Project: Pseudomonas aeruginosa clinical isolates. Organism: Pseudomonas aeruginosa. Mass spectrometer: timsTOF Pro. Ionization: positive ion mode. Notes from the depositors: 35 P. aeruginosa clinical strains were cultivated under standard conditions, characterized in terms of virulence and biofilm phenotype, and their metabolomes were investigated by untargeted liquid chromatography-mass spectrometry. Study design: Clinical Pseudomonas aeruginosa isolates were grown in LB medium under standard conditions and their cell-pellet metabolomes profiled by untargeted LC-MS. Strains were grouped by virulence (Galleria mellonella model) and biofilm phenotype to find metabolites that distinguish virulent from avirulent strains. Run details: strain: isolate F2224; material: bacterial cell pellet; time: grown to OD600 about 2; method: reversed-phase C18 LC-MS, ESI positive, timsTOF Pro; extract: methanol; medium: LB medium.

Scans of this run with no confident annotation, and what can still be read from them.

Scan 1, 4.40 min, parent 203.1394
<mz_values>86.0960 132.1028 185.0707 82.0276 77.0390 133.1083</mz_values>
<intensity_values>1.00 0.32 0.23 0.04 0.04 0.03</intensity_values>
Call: [M+H]+ of C9H18N2O3; a weak lead is Ala-Leu, CC(C)CC(NC(=O)C(C)N)C(=O)O or something close to it. Likely class: Carboxylic acids and derivatives.
Candidates for C9H18N2O3 [M+H]+, with the chance of each: Ala-Leu, CC(C)CC(NC(=O)C(C)N)C(=O)O: 0.51; Ala-Ile, CCC(C)C(NC(=O)C(C)N)C(=O)O: 0.10; something else: 0.39
Peak assignments: 132.1028 C6H14NO2+ loss of C3H5NO; 86.0960 C5H12N+

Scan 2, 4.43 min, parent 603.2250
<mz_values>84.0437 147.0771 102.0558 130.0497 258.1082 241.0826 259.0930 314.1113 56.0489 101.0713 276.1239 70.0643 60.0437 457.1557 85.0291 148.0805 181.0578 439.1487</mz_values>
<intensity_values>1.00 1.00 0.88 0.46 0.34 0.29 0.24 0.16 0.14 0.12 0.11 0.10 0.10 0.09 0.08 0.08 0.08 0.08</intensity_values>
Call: Ion C23H35N6O13+, likely [M+H]+ of C23H34N6O13; structure open.
Peak assignments: 457.1557 C18H25N4O10+; 258.1082 C10H16N3O5+; 147.0771 C5H11N2O3+; 130.0497 C5H8NO3+; 102.0558 C4H8NO2+; 101.0713 C4H9N2O+; 85.0291 C4H5O2+; 84.0437 C4H6NO+; 70.0643 C4H8N+; 60.0437 C2H6NO+; 56.0489 C3H6N+

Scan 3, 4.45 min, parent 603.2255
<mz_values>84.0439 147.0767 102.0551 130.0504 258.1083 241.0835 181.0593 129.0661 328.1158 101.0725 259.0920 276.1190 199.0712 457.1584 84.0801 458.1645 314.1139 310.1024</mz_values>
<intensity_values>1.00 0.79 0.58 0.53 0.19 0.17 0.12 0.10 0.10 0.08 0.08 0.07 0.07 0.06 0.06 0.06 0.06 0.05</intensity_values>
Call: Ion C23H35N6O13+, likely [M+H]+ of C23H34N6O13; structure open.
Peak assignments: 457.1584 C18H25N4O10+; 314.1139 C16H16N3O4+; 276.1190 C10H18N3O6+; 259.0920 C10H15N2O6+; 258.1083 C10H16N3O5+; 199.0712 C8H11N2O4+; 147.0767 C5H11N2O3+; 130.0504 C5H8NO3+; 129.0661 C5H9N2O2+; 102.0551 C4H8NO2+; 84.0801 C5H10N+; 84.0439 C4H6NO+

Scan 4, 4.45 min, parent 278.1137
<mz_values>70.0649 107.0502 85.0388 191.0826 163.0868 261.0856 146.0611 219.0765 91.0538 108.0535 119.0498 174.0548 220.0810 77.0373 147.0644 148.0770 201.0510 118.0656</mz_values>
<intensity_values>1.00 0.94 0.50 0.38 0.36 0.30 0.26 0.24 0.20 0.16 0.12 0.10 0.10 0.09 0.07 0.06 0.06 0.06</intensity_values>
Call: Ion C13H16N3O4+, likely [M+H]+ of C13H15N3O4; structure open.
Candidates, with the chance of each: NC(=O)CC1NC(=O)C(Cc2ccc(O)cc2)NC1=O as [M+H]+ (in silico): 0.15; CC(=O)N1CC(=O)NC(=Cc2ccc(O)cc2)C1=O as [M+NH4]+: 0.06; something else: 0.79
Peak assignments: 219.0765 C11H11N2O3+ loss of C2H5NO; 191.0826 C10H11N2O2+ loss of C3H5NO2; 174.0548 C10H8NO2+; 163.0868 C9H11N2O+; 146.0611 C9H8NO+; 119.0498 C8H7O+; 118.0656 C8H8N+; 107.0502 C7H7O+; 91.0538 C7H7+; 85.0388 C3H5N2O+; 70.0649 C4H8N+

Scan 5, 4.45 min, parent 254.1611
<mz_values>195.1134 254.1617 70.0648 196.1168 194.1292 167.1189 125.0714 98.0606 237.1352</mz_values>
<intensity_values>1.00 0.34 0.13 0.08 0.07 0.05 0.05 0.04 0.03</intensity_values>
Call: [M+H]+ of C11H19N5O2; a weak lead is Verpacamide A, NC(N)=NCCCC1NC(=O)C2CCCN2C1=O or something close to it. Likely class: Carboxylic acids and derivatives.
Candidates for C11H19N5O2 [M+H]+, with the chance of each: Verpacamide A, NC(N)=NCCCC1NC(=O)C2CCCN2C1=O: 0.60; something else: 0.40
Peak assignments: 254.1617 C11H20N5O2+ (precursor); 195.1134 C10H15N2O2+ loss of CH5N3; 194.1292 C10H16N3O+ loss of CH4N2O; 167.1189 C9H15N2O+ loss of C2H5N3O; 125.0714 C6H9N2O+; 98.0606 C5H8NO+; 70.0648 C4H8N+

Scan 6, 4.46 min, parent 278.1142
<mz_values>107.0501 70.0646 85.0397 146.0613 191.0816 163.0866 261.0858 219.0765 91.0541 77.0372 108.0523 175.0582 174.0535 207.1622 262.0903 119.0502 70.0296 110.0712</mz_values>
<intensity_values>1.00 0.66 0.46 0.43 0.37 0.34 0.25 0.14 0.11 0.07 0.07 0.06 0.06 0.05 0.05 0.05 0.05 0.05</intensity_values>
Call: Ion C13H16N3O4+, likely [M+H]+ of C13H15N3O4; structure open.
Candidates, with the chance of each: NC(=O)CC1NC(=O)C(Cc2ccc(O)cc2)NC1=O as [M+H]+ (in silico): 0.15; CC(=O)N1CC(=O)NC(=Cc2ccc(O)cc2)C1=O as [M+NH4]+: 0.06; something else: 0.79
Peak assignments: 219.0765 C11H11N2O3+ loss of C2H5NO; 191.0816 C10H11N2O2+ loss of C3H5NO2; 163.0866 C9H11N2O+; 119.0502 C8H7O+; 110.0712 C5H8N3+; 107.0501 C7H7O+; 91.0541 C7H7+; 85.0397 C3H5N2O+; 70.0646 C4H8N+; 70.0296 C3H4NO+

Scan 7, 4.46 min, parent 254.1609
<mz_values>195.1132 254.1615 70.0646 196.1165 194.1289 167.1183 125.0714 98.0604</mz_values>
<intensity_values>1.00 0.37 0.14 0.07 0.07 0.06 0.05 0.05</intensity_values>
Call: [M+H]+ of C11H19N5O2; a weak lead is Verpacamide A, NC(N)=NCCCC1NC(=O)C2CCCN2C1=O or something close to it. Likely class: Carboxylic acids and derivatives.
Candidates for C11H19N5O2 [M+H]+, with the chance of each: Verpacamide A, NC(N)=NCCCC1NC(=O)C2CCCN2C1=O: 0.60; something else: 0.40
Peak assignments: 254.1615 C11H20N5O2+ (precursor); 195.1132 C10H15N2O2+ loss of CH5N3; 194.1289 C10H16N3O+ loss of CH4N2O; 167.1183 C9H15N2O+ loss of C2H5N3O; 125.0714 C6H9N2O+; 98.0604 C5H8NO+; 70.0646 C4H8N+

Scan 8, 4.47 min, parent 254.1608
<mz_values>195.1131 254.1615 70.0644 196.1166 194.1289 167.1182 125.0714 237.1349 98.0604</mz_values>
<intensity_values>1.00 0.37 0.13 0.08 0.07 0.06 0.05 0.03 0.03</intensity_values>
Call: [M+H]+ of C11H19N5O2; a weak lead is Verpacamide A, NC(N)=NCCCC1NC(=O)C2CCCN2C1=O or something close to it. Likely class: Carboxylic acids and derivatives.
Candidates for C11H19N5O2 [M+H]+, with the chance of each: Verpacamide A, NC(N)=NCCCC1NC(=O)C2CCCN2C1=O: 0.60; something else: 0.40
Peak assignments: 254.1615 C11H20N5O2+ (precursor); 195.1131 C10H15N2O2+ loss of CH5N3; 194.1289 C10H16N3O+ loss of CH4N2O; 167.1182 C9H15N2O+ loss of C2H5N3O; 125.0714 C6H9N2O+; 70.0644 C4H8N+

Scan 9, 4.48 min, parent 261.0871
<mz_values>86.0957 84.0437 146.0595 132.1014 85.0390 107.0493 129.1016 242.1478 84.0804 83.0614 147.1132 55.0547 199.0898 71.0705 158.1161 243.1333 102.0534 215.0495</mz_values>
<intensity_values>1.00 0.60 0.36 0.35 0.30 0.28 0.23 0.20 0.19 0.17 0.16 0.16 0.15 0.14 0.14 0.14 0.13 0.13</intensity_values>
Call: Tentative composition C13H13N2O4+. Another ion of the same compound would help confirm this.

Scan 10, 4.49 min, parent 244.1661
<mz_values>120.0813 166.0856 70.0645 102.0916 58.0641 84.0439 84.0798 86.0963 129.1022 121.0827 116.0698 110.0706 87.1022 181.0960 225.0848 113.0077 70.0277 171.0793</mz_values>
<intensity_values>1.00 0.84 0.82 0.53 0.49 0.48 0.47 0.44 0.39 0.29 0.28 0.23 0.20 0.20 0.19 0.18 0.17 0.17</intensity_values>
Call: Tentative composition C11H22N3O3+. A better scan would help confirm this.
Peak assignments: 166.0856 C9H12NO2+ loss of C2H10N2O; 129.1022 C6H13N2O+; 120.0813 C8H10N+; 116.0698 C5H10NO2+; 110.0706 C5H8N3+; 102.0916 C5H12NO+; 86.0963 C5H12N+; 84.0439 C4H6NO+; 70.0645 C4H8N+

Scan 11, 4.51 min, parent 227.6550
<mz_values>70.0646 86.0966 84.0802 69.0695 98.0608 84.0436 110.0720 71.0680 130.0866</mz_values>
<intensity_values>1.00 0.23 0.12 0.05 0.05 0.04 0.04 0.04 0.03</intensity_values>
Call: No annotation.

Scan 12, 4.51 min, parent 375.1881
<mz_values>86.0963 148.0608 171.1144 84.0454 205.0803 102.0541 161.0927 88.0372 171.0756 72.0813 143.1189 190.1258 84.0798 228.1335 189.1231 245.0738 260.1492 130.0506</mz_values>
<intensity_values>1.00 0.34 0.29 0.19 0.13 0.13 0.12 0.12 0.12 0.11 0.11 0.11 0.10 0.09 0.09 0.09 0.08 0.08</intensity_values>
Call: Tentative composition C15H27N4O7+.
Candidates for C15H26N4O7 [M+H]+, with the chance of each: CC(C)CC(N)C(=O)NCC(=O)NCC(=O)NC(CCC(=O)O)C(=O)O (in silico): 0.05; Leu-Asp-Gln, CC(C)CC(N)C(=O)NC(CC(=O)O)C(=O)NC(CCC(N)=O)C(=O)O: 0.04; Leu-Asn-Glu, CC(C)CC(N)C(=O)NC(CC(N)=O)C(=O)NC(CCC(=O)O)C(=O)O: 0.04; something else: 0.87
Peak assignments: 260.1492 C12H22NO5+; 228.1335 C10H18N3O3+; 189.1231 C8H17N2O3+; 161.0927 C6H13N2O3+; 148.0608 C5H10NO4+; 143.1189 C7H15N2O+; 130.0506 C5H8NO3+; 86.0963 C5H12N+; 84.0454 C4H6NO+; 72.0813 C4H10N+

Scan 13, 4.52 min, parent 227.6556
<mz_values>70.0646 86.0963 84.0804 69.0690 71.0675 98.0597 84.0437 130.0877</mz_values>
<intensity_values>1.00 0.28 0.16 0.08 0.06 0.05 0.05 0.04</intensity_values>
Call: No confident match or formula.

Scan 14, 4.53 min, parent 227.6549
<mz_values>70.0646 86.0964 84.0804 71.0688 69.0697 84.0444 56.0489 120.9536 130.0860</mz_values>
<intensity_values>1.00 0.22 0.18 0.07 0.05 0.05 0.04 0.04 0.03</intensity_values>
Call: Unassigned.

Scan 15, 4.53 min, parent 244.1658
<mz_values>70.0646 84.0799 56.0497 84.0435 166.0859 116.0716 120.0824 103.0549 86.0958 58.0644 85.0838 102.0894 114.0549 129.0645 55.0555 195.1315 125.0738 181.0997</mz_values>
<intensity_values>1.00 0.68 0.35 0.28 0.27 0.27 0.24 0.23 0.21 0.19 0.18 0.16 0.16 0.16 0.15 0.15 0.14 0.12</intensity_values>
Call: Tentative composition C11H22N3O3+. A better scan would help confirm this.
Peak assignments: 166.0859 C9H12NO2+ loss of C2H10N2O; 116.0716 C5H10NO2+; 114.0549 C5H8NO2+; 103.0549 C8H7+; 86.0958 C5H12N+; 84.0799 C5H10N+; 84.0435 C4H6NO+; 70.0646 C4H8N+; 58.0644 C3H8N+; 56.0497 C3H6N+

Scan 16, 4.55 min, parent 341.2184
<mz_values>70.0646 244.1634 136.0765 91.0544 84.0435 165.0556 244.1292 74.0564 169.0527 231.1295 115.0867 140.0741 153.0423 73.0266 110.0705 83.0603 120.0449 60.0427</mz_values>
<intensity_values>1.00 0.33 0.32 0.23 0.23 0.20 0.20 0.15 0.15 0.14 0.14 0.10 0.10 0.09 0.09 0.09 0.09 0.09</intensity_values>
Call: [M+H]+ of C16H28N4O4; a weak lead is prolylprolyllysine, NCCCCC(NC(=O)C1CCCN1C(=O)C1CCCN1)C(=O)O or something close to it. A better scan would help confirm this.
Candidates for C16H28N4O4 [M+H]+, with the chance of each: prolylprolyllysine, NCCCCC(NC(=O)C1CCCN1C(=O)C1CCCN1)C(=O)O: 0.28; Pro-Lys-Pro, NCCCCC(NC(=O)C1CCCN1)C(=O)N1CCCC1C(=O)O: 0.25; Lys-Pro-Pro, NCCCCC(N)C(=O)N1CCCC1C(=O)N1CCCC1C(=O)O: 0.05; something else: 0.42
Peak assignments: 244.1292 C10H18N3O4+ loss of C6H11N; 169.0527 C11H7NO+•; 165.0556 C9H9O3+; 153.0423 C7H7NO3+•; 136.0765 C8H10NO+; 120.0449 C7H6NO+; 115.0867 C5H11N2O+; 110.0705 C5H8N3+; 91.0544 C7H7+; 83.0603 C4H7N2+; 70.0646 C4H8N+

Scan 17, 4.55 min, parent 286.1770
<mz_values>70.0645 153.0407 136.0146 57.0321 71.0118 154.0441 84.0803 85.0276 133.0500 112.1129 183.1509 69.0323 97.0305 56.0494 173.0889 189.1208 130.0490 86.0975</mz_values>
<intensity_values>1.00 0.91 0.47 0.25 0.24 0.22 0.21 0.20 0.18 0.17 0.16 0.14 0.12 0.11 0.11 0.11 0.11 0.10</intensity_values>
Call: Ion C13H24N3O4+, likely [M+H]+ of C13H23N3O4; structure open. A better scan would help confirm this.
Candidates for C13H23N3O4 [M+H]+, with the chance of each: Pro-Gly-Ile, CCC(C)C(NC(=O)CNC(=O)C1CCCN1)C(=O)O: 0.10; Pro-Ile-Gly, CCC(C)C(NC(=O)C1CCCN1)C(=O)NCC(=O)O: 0.08; Leu-Pro-Gly, CC(C)CC(N)C(=O)N1CCCC1C(=O)NCC(=O)O: 0.06; something else: 0.76
Peak assignments: 133.0500 C5H9O4+; 112.1129 C7H14N+; 86.0975 C5H12N+; 84.0803 C5H10N+; 70.0645 C4H8N+; 56.0494 C3H6N+

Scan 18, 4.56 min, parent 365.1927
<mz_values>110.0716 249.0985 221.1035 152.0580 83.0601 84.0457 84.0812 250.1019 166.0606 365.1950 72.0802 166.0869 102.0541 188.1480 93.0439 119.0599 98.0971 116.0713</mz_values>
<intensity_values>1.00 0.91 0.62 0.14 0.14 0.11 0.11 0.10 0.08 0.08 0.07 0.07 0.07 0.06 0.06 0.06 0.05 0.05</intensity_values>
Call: Ion C16H25N6O4+, likely [M+H]+ of C16H24N6O4; structure open.
Candidates for C16H24N6O4 [M+H]+, with the chance of each: CC(C)C(NC(=O)C(Cc1cnc[nH]1)NC(=O)C1CCC(=O)N1)C(N)=O: 0.26; something else: 0.74
Peak assignments: 365.1950 C16H25N6O4+ (precursor); 249.0985 C11H13N4O3+; 221.1035 C10H13N4O2+; 166.0869 C9H12NO2+; 166.0606 C7H8N3O2+; 152.0580 C7H8N2O2+•; 119.0599 C7H7N2+; 116.0713 C5H10NO2+; 110.0716 C5H8N3+; 98.0971 C6H12N+; 93.0439 C5H5N2+; 84.0812 C5H10N+; 83.0601 C4H7N2+; 72.0802 C4H10N+

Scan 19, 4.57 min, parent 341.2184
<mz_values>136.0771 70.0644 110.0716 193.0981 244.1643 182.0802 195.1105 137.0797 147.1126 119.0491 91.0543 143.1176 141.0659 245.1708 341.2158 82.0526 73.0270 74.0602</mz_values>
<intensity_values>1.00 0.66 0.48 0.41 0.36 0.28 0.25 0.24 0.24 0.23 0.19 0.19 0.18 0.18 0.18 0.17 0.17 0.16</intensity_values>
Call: Ion formula C16H29N4O4+; adduct and structure open. A better scan would help confirm this.
Peak assignments: 341.2158 C16H29N4O4+ (precursor); 193.0981 C10H13N2O2+; 182.0802 C7H10N4O2+•; 147.1126 C6H15N2O2+; 143.1176 C7H15N2O+; 141.0659 C6H9N2O2+; 119.0491 C8H7O+; 110.0716 C5H8N3+; 91.0543 C7H7+; 74.0602 C3H8NO+; 70.0644 C4H8N+

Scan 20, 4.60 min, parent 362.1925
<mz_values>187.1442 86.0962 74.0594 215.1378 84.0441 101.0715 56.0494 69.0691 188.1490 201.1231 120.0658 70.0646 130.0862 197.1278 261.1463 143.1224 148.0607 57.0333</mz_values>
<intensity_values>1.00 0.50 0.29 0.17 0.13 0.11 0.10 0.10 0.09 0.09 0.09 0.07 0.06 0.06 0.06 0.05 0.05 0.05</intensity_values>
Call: [M+H]+ of C15H27N3O7; a weak lead is Thr-Ile-Glu, CCC(C)C(NC(=O)C(N)C(C)O)C(=O)NC(CCC(=O)O)C(=O)O or something close to it.
Candidates for C15H27N3O7 [M+H]+, with the chance of each: Thr-Ile-Glu, CCC(C)C(NC(=O)C(N)C(C)O)C(=O)NC(CCC(=O)O)C(=O)O: 0.41; something else: 0.59
Peak assignments: 201.1231 C9H17N2O3+; 197.1278 C10H17N2O2+; 187.1442 C9H19N2O2+; 148.0607 C5H10NO4+; 130.0862 C6H12NO2+; 120.0658 C4H10NO3+; 101.0715 C4H9N2O+; 86.0962 C5H12N+; 84.0441 C4H6NO+; 74.0594 C3H8NO+; 70.0646 C4H8N+; 69.0691 C5H9+; 57.0333 C3H5O+; 56.0494 C3H6N+

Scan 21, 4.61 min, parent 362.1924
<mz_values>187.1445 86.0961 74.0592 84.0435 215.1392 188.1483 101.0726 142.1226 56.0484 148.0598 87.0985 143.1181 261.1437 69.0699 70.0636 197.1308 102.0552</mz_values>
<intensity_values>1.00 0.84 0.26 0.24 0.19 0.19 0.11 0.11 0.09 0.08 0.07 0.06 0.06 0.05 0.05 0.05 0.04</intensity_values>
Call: [M+H]+ of C15H27N3O7; a weak lead is Thr-Ile-Glu, CCC(C)C(NC(=O)C(N)C(C)O)C(=O)NC(CCC(=O)O)C(=O)O or something close to it.
Candidates for C15H27N3O7 [M+H]+, with the chance of each: Thr-Ile-Glu, CCC(C)C(NC(=O)C(N)C(C)O)C(=O)NC(CCC(=O)O)C(=O)O: 0.41; something else: 0.59
Peak assignments: 261.1437 C11H21N2O5+; 215.1392 C10H19N2O3+; 187.1445 C9H19N2O2+; 148.0598 C5H10NO4+; 143.1181 C7H15N2O+; 142.1226 C8H16NO+; 86.0961 C5H12N+; 74.0592 C3H8NO+; 69.0699 C5H9+

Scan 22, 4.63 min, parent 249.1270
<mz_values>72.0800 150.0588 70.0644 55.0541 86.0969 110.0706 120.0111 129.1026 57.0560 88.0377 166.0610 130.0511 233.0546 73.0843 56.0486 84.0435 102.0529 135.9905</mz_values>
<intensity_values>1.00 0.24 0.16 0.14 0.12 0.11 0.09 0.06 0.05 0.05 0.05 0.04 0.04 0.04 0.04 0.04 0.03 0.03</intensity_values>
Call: Ion C10H21N2O3S+, likely [M+H]+ of C10H20N2O3S; structure open. Likely class: Carboxylic acids and derivatives. A better scan would help confirm this.
Peak assignments: 150.0588 C5H12NO2S+ loss of C5H9NO; 130.0511 C5H8NO3+; 129.1026 C6H13N2O+; 120.0111 C3H6NO2S+; 86.0969 C5H12N+; 72.0800 C4H10N+; 70.0644 C4H8N+; 55.0541 C4H7+

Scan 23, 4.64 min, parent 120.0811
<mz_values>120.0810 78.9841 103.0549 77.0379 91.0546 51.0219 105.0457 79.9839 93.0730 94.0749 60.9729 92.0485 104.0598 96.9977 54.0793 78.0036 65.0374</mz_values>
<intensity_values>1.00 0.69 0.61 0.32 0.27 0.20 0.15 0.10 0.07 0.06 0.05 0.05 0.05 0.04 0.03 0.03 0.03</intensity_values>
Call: Ion formula C8H10N+; adduct and structure open. May be an in-source fragment.

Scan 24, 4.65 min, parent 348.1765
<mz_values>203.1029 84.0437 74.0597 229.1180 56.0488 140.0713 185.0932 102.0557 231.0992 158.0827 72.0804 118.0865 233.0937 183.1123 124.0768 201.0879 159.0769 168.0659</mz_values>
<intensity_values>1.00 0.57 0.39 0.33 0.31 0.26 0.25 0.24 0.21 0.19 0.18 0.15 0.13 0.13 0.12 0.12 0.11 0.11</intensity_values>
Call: [M+H]+ of C14H25N3O7; a weak lead is Thr-Glu-Val, CC(C)C(NC(=O)C(CCC(=O)O)NC(=O)C(N)C(C)O)C(=O)O or something close to it.
Candidates for C14H25N3O7 [M+H]+, with the chance of each: Thr-Glu-Val, CC(C)C(NC(=O)C(CCC(=O)O)NC(=O)C(N)C(C)O)C(=O)O: 0.38; something else: 0.62
Peak assignments: 229.1180 C10H17N2O4+; 203.1029 C8H15N2O4+; 201.0879 C8H13N2O4+; 185.0932 C8H13N2O3+; 183.1123 C9H15N2O2+; 168.0659 C8H10NO3+; 159.0769 C6H11N2O3+; 140.0713 C7H10NO2+; 124.0768 C7H10NO+; 118.0865 C5H12NO2+; 102.0557 C4H8NO2+; 84.0437 C4H6NO+; 74.0597 C3H8NO+; 72.0804 C4H10N+; 56.0488 C3H6N+

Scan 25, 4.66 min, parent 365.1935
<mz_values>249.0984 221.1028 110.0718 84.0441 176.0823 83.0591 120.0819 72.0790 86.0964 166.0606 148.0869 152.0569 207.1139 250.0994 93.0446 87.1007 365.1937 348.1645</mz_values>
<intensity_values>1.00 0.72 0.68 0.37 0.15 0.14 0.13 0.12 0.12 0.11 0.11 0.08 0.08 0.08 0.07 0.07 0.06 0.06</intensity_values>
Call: Ion C16H25N6O4+, likely [M+H]+ of C16H24N6O4; structure open.
Candidates for C16H24N6O4 [M+H]+, with the chance of each: CC(C)C(NC(=O)C(Cc1cnc[nH]1)NC(=O)C1CCC(=O)N1)C(N)=O: 0.27; something else: 0.73
Peak assignments: 365.1937 C16H25N6O4+ (precursor); 249.0984 C11H13N4O3+; 221.1028 C10H13N4O2+; 207.1139 C11H15N2O2+; 176.0823 C9H10N3O+; 166.0606 C7H8N3O2+; 152.0569 C5H6N5O+; 148.0869 C8H10N3+; 120.0819 C8H10N+; 110.0718 C5H8N3+; 93.0446 C5H5N2+; 86.0964 C5H12N+; 84.0441 C4H6NO+
